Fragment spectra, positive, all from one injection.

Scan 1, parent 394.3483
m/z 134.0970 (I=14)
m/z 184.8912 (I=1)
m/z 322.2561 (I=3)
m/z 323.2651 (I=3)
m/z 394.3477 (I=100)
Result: [M+H]+ of C28H43N; best candidate, uncertain: DODPA, CC(C)(C)CC(C)(C)c1ccc(Nc2ccc(C(C)(C)CC(C)(C)C)cc2)cc1. Class: Benzene and substituted derivatives. (p = 0.57). RT 8.7 min.
Possible structures for C28H43N [M+H]+ (probability): DODPA, CC(C)(C)CC(C)(C)c1ccc(Nc2ccc(C(C)(C)CC(C)(C)C)cc2)cc1: 0.57 | CCC(C)(C)C(C)(C)c1ccc(Nc2ccc(C(C)(C)C(C)(C)CC)cc2)cc1: 0.03 | none of these: 0.40

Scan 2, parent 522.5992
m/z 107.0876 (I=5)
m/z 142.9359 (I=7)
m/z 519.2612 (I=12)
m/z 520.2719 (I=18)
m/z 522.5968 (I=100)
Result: Tentative composition C36H76N+. This scan alone may not settle the call. RT 8.2 min.

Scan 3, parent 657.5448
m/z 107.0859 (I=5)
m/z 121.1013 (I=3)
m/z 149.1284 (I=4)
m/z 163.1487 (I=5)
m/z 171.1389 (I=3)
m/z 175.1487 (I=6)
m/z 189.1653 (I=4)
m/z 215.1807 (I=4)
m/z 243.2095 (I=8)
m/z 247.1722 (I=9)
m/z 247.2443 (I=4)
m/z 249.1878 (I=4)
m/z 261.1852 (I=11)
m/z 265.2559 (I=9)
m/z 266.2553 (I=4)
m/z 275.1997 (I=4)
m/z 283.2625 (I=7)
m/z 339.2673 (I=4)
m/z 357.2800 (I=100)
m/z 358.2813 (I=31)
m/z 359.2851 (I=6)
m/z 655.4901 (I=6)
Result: [M+H]+ of C42H72O5; a weak lead is CCCCCCCCC=CCCCCCCCC(=O)OC1CCC2(C)C(CCC3C2CC(O)C2(C)C(C(C)CCC(=O)O)CCC32)C1 or something close to it. This scan alone may not settle the call. (p = 0.57). RT 8.4 min.
Possible structures for C42H72O5 [M+H]+ (probability): CCCCCCCCC=CCCCCCCCC(=O)OC1CCC2(C)C(CCC3C2CC(O)C2(C)C(C(C)CCC(=O)O)CCC32)C1: 0.20 | CCCCCCCCC=CCCCCCCCC(=O)OC1CC2CC(O)CCC2(C)C2CCC3(C)C(C(C)CCC(=O)O)CCC3C12: 0.08 | CCCCCCCCC=CCCCCCCCC(=O)OC1CCC2(C)C(C1)CC(O)C1C2CCC2(C)C(C(C)CCC(=O)O)CCC12 (in silico): 0.06 | none of these: 0.66

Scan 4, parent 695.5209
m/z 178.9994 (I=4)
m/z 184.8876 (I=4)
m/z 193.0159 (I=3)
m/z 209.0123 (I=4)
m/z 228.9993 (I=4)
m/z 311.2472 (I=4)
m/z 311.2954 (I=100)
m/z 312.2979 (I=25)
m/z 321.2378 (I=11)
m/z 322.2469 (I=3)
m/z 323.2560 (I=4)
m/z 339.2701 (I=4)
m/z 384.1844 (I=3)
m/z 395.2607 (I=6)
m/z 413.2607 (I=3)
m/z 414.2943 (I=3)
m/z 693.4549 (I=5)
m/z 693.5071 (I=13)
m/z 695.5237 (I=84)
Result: Tentative composition C42H72NaO6+. This scan alone may not settle the call. (p = 0.69). RT 8.3 min.

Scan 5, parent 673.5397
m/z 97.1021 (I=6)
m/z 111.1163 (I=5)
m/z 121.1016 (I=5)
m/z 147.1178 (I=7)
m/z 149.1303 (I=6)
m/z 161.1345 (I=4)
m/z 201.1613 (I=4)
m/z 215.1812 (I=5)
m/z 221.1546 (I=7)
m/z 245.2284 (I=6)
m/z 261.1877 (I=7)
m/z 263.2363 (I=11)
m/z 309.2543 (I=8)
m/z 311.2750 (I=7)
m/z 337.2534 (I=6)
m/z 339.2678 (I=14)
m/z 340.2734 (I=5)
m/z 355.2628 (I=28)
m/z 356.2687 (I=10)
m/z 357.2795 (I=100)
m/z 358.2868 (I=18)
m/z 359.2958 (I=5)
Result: Tentative composition C42H73O6+. (p = 0.55). RT 8.3 min.
Possible structures for C42H72O6 [M+H]+ (probability): CCCCCCC(O)CC=CCCCCCCCC(=O)OC1CCC2(C)C(CCC3C2CC(O)C2(C)C(C(C)CCC(=O)O)CCC32)C1 (in silico): 0.07 | CCCCCCC(O)CC=CCCCCCCCC(=O)OC1CCC2(C)C(C1)CC(O)C1C2CCC2(C)C(C(C)CCC(=O)O)CCC12 (in silico): 0.04 | none of these: 0.89

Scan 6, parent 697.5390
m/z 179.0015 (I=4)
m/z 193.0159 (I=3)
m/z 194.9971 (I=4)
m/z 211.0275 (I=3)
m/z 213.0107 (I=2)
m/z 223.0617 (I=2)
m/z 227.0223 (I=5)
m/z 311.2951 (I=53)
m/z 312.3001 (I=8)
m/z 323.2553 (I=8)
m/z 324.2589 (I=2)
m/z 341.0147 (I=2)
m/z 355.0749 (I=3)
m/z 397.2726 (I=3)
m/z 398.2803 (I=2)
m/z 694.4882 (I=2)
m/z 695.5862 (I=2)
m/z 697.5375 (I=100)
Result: Tentative composition C42H74NaO6+. (p = 0.53). RT 8.6 min.
Possible structures for C42H74O6 [M+Na]+ (probability): CCCCCCC(O)CCCCCCCCCCC(=O)OC1CCC2(C)C(CCC3C2CC(O)C2(C)C(C(C)CCC(=O)O)CCC32)C1 (in silico): 0.10 | none of these: 0.90

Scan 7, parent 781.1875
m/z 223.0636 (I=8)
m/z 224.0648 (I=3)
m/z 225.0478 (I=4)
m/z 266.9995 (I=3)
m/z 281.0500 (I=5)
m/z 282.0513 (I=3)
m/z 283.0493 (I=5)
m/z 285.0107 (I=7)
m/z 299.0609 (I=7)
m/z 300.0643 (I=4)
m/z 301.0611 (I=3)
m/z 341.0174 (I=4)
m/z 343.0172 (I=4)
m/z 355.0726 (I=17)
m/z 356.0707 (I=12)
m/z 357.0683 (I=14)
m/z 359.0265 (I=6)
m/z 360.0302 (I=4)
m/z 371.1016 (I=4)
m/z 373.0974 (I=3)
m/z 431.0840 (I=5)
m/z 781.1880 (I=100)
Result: No confident formula. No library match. RT 8.8 min.

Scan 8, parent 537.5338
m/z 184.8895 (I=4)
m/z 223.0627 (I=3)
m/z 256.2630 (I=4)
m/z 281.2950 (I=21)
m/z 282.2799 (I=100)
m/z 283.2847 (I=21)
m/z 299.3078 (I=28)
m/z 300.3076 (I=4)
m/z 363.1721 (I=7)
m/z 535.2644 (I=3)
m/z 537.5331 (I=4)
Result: Tentative composition C34H69N2O2+. This scan alone may not settle the call. (p = 0.63). RT 8.6 min.
Possible structures for C34H68N2O2 [M+H]+ (probability): N-[2-(hexadecanoylamino)ethyl]hexadecanamide, CCCCCCCCCCCCCCCC(=O)NCCNC(=O)CCCCCCCCCCCCCCC: 0.19 | 2-hexyl-N-[2-(2-hexyldecanoylamino)ethyl]decanamide, CCCCCCCCC(CCCCCC)C(=O)NCCNC(=O)C(CCCCCC)CCCCCCCC: 0.03 | none of these: 0.78

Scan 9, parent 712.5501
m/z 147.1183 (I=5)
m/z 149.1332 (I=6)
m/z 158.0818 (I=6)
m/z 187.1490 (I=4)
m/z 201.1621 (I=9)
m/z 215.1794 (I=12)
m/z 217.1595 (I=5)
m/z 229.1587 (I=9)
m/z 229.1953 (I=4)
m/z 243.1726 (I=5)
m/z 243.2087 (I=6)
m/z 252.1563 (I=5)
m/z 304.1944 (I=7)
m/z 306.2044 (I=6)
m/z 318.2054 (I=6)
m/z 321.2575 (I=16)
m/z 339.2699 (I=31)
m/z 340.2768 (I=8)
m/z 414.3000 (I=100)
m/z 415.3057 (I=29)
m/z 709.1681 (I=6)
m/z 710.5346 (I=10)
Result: [M+H]+ of C44H73NO6; a weak lead is CCCCCC=CCC=CCCCCCCCC(=O)OC1CCC2(C)C(CCC3C2CC(O)C2(C)C(C(C)CCC(=O)NCC(=O)O)CCC32)C1 or something close to it. Class: Steroids and steroid derivatives. (p = 0.57). RT 8.9 min.
Possible structures for C44H73NO6 [M+H]+ (probability): CCCCCC=CCC=CCCCCCCCC(=O)OC1CCC2(C)C(CCC3C2CC(O)C2(C)C(C(C)CCC(=O)NCC(=O)O)CCC32)C1: 0.57 | none of these: 0.43

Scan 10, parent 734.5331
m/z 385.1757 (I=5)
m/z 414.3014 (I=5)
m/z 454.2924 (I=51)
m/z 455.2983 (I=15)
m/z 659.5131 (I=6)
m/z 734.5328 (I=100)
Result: C44H73NNaO6+; most likely C44H73NO6 as [M+Na]+. No structure assigned. Class: Steroids and steroid derivatives. This scan alone may not settle the call. (p = 0.83). RT 8.9 min.
Possible structures for C44H73NO6 [M+Na]+ (probability): CCCCCC=CCC=CCCCCCCCC(=O)OC1CCC2(C)C(CCC3C2CC(O)C2(C)C(C(C)CCC(=O)NCC(=O)O)CCC32)C1: 0.39 | CCCCCC=CCC=CCCCCCCCC(=O)OC1CCC2(C)C(C1)CC(O)C1C2CCC2(C)C(C(C)CCC(=O)NCC(=O)O)CCC12 (in silico): 0.05 | none of these: 0.56

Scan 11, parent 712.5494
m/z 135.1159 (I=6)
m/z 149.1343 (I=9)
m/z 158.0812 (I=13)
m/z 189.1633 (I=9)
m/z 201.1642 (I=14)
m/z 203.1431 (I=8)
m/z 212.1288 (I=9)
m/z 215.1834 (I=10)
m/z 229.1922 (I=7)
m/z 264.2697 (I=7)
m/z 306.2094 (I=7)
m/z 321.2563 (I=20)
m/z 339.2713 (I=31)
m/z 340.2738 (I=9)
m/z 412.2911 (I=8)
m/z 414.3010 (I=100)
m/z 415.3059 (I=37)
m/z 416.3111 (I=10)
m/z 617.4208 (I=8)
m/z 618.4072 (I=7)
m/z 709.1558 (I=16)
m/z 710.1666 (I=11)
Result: [M+H]+ of C44H73NO6; a weak lead is CCCCCC=CCC=CCCCCCCCC(=O)OC1CCC2(C)C(CCC3C2CC(O)C2(C)C(C(C)CCC(=O)NCC(=O)O)CCC32)C1 or something close to it. Class: Steroids and steroid derivatives. This scan alone may not settle the call. (p = 0.51). RT 8.5 min.
Possible structures for C44H73NO6 [M+H]+ (probability): CCCCCC=CCC=CCCCCCCCC(=O)OC1CCC2(C)C(CCC3C2CC(O)C2(C)C(C(C)CCC(=O)NCC(=O)O)CCC32)C1: 0.31 | CCCCCC=CCC=CCCCCCCCC(=O)OC1CCC2(C)C(C1)CC(O)C1C2CCC2(C)C(C(C)CCC(=O)NCC(=O)O)CCC12 (in silico): 0.03 | none of these: 0.66

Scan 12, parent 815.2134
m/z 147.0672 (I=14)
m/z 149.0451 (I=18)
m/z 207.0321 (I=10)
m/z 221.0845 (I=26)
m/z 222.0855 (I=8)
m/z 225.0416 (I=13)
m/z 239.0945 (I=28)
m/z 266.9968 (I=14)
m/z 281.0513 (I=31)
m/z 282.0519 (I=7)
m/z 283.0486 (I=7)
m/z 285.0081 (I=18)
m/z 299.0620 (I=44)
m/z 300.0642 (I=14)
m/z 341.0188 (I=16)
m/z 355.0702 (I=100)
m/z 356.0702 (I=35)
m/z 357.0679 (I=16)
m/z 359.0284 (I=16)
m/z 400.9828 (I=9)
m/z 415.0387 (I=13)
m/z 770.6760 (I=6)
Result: By mass alone: 149.0451 C5H9O5+, 147.0672 C7H7N4+. No confident formula. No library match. RT 9.2 min.

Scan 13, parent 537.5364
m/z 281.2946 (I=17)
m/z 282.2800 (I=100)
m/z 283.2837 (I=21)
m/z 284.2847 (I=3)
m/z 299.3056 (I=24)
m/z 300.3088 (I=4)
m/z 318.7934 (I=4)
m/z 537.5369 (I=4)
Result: [M+H]+ of C34H68N2O2; a weak lead is N-[2-(hexadecanoylamino)ethyl]hexadecanamide, CCCCCCCCCCCCCCCC(=O)NCCNC(=O)CCCCCCCCCCCCCCC or something close to it. Class: Fatty Acyls. (p = 0.64). RT 9.2 min.
Possible structures for C34H68N2O2 [M+H]+ (probability): N-[2-(hexadecanoylamino)ethyl]hexadecanamide, CCCCCCCCCCCCCCCC(=O)NCCNC(=O)CCCCCCCCCCCCCCC: 0.64 | none of these: 0.36

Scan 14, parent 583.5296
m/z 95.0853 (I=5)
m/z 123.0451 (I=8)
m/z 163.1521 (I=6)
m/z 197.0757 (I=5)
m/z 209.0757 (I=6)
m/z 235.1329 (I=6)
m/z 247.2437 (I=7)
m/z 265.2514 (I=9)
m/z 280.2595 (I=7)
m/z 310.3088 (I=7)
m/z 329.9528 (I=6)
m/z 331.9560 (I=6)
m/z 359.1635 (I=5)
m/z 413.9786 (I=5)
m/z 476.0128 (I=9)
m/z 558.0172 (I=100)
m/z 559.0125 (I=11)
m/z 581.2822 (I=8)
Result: Ion formula C36H71O5+; adduct and structure open. This scan alone may not settle the call. Much of the strong signal is not assigned to this ion. RT 9.3 min.

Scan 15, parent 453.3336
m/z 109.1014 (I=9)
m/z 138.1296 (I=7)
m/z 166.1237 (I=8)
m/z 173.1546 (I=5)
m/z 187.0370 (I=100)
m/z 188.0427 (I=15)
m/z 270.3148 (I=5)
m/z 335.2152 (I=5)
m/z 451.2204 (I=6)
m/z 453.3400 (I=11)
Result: Tentative composition C28H46NaO3+. (p = 0.58). RT 8.9 min.
Possible structures for C28H46O3 [M+Na]+ (probability): Cc1c(O)cc2c(c1C=O)OC(C)(CCCC(C)CCCC(C)CCCC(C)C)CC2: 0.11 | Cc1cc(O)c(C=O)c2c1OC(C)(CCCC(C)CCCC(C)CCCC(C)C)CC2: 0.10 | CC(=O)c1c(O)ccc2c1OC(C)(CCCC(C)CCCC(C)CCCC(C)C)CC2: 0.06 | CC(=O)c1cc2c(cc1O)OC(C)(CCCC(C)CCCC(C)CCCC(C)C)CC2: 0.04 | none of these: 0.69

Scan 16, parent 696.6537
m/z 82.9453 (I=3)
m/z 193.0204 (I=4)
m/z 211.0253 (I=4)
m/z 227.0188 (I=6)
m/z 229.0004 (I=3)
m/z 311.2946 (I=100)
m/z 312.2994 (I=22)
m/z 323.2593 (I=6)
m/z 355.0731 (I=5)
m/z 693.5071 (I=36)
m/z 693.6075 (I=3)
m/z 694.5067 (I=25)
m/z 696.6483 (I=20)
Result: Tentative composition C43H86NO5+. This scan alone may not settle the call. (p = 0.77). RT 8.4 min.
Possible structures for C43H86NO5 [M]+ (probability): 2-hydroxyethyl-methyl-bis(2-octadecanoyloxyethyl)azanium, CCCCCCCCCCCCCCCCCC(=O)OCC[N+](C)(CCO)CCOC(=O)CCCCCCCCCCCCCCCCC: 0.25 | none of these: 0.75

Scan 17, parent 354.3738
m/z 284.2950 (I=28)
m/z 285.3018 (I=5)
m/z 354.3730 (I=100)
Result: C23H48NO+; most likely C23H47NO as [M+H]+. No structure assigned. This scan alone may not settle the call. (p = 0.73). RT 8.3 min.
Possible structures for C23H47NO [M+H]+ (probability): amylamine-C18:0, CCCCCCCCCCCCCCCCCC(=O)NCCCCC: 0.18 | N-(3-methylbutyl)octadecanamide, CCCCCCCCCCCCCCCCCC(=O)NCCC(C)C: 0.07 | N-undecyldodecanamide, CCCCCCCCCCCNC(=O)CCCCCCCCCCC: 0.04 | none of these: 0.71

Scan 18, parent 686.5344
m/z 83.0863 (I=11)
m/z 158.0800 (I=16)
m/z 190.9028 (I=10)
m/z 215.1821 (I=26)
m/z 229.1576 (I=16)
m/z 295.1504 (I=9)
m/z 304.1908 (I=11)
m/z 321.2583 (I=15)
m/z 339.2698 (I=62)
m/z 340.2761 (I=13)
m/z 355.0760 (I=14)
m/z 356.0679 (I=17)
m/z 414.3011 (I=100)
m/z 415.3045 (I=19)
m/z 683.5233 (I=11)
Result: C42H72NO6+; most likely C42H71NO6 as [M+H]+. No structure assigned. Class: Steroids and steroid derivatives. (p = 0.87). RT 8.9 min.
Possible structures for C42H71NO6 [M+H]+ (probability): CCCCCCC=CCCCCCCCC(=O)OC1CCC2(C)C(CCC3C2CC(O)C2(C)C(C(C)CCC(=O)NCC(=O)O)CCC32)C1: 0.48 | CCCCCCC=CCCCCCCCC(=O)OC1CCC2(C)C(C1)CC(O)C1C2CCC2(C)C(C(C)CCC(=O)NCC(=O)O)CCC12 (in silico): 0.04 | none of these: 0.48

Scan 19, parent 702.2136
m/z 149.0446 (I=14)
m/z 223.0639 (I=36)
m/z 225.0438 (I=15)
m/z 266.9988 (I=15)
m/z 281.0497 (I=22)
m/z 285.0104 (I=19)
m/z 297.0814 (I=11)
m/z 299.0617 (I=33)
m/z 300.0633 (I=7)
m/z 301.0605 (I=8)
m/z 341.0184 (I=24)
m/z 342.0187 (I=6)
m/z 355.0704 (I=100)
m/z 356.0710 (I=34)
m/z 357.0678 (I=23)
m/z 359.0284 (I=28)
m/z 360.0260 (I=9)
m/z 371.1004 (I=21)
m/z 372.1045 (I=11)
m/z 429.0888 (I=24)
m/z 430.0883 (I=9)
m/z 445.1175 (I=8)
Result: By mass alone: 149.0446 C5H9O5+. No confident formula. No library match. RT 8.3 min.

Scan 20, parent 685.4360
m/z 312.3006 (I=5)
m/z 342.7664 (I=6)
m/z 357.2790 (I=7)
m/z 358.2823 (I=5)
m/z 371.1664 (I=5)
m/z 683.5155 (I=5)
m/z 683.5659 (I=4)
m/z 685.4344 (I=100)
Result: Tentative composition C42H63NaO4P+. This ion alone may not settle the call. RT 8.2 min.

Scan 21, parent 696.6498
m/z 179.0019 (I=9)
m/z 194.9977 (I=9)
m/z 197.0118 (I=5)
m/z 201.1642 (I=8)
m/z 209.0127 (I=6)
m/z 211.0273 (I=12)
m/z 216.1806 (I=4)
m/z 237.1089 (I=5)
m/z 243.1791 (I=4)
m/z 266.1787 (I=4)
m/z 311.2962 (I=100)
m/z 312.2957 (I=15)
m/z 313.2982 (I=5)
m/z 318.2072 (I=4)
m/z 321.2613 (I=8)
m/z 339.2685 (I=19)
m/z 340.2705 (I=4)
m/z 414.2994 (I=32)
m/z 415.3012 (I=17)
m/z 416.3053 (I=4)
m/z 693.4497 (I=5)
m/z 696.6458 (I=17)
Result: Fragment formulas: 339.2685 C24H35O+, 201.1642 C15H21+. Tentative composition C43H86NO5+. RT 9.2 min.

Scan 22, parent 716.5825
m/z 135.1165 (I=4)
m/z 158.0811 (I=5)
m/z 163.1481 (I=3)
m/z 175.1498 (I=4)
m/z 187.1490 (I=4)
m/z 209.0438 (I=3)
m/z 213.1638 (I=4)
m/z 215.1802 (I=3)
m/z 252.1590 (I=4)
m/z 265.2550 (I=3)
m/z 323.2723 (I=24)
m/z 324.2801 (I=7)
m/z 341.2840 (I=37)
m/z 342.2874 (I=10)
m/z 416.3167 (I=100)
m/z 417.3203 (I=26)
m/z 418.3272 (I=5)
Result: C44H78NO6+; most likely C44H77NO6 as [M+H]+. No structure assigned. Class: Steroids and steroid derivatives. (p = 0.89). RT 8.7 min.
Possible structures for C44H77NO6 [M+H]+ (probability): CCCCCCC(O)CCCCCCCCCCC(=O)OC1CCC2(C)C(CCC3C2CCC2(C)C(C(C)CCC(=O)NCC(=O)O)CCC32)C1 (in silico): 0.17 | none of these: 0.83
